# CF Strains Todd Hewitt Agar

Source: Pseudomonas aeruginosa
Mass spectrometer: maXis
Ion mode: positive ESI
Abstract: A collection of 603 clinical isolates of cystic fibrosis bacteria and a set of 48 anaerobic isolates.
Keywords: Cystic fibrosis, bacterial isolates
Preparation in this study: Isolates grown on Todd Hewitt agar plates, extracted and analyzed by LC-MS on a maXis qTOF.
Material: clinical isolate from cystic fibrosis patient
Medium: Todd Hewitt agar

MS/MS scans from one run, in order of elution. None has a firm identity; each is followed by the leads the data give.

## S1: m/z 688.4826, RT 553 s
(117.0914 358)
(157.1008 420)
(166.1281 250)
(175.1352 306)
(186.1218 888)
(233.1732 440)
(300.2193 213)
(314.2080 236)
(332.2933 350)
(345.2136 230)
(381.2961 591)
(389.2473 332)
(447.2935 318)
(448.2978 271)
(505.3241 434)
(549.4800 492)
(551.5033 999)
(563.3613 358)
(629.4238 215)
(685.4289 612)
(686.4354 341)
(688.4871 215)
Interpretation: Low-mass fragments fit 157.1008 C12H13+, 117.0914 C6H13O2+.

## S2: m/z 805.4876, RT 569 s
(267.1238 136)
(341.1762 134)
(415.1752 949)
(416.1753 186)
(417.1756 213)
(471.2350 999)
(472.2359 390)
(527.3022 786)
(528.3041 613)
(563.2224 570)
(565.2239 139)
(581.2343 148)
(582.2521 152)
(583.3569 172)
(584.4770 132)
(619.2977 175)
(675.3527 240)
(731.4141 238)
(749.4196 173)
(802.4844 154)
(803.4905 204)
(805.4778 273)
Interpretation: Losses from the precursor: C4H8 to 749.4196.

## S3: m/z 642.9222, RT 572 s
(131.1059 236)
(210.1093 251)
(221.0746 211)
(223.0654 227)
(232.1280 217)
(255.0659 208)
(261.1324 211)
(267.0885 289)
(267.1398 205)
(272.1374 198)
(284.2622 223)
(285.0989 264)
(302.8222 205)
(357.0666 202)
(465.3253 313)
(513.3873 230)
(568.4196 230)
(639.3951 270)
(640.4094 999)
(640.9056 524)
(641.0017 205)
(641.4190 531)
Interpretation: No confident match or formula.

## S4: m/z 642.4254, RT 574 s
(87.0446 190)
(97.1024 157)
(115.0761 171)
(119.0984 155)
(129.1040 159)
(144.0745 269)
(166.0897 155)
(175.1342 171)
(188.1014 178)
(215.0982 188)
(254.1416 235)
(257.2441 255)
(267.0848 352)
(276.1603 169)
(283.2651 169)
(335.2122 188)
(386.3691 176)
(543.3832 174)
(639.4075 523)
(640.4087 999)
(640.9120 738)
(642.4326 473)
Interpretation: Low-mass fragments fit 115.0761 C6H11O2+, 87.0446 C4H7O2+.

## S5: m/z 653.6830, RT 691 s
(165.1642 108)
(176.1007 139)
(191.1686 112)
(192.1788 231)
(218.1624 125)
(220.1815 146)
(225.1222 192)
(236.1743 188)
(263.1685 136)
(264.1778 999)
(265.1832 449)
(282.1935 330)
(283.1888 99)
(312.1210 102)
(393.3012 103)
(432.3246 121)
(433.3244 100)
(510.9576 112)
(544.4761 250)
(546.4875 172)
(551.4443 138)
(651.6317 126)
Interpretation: Low-mass fragments fit 165.1642 C12H21+.
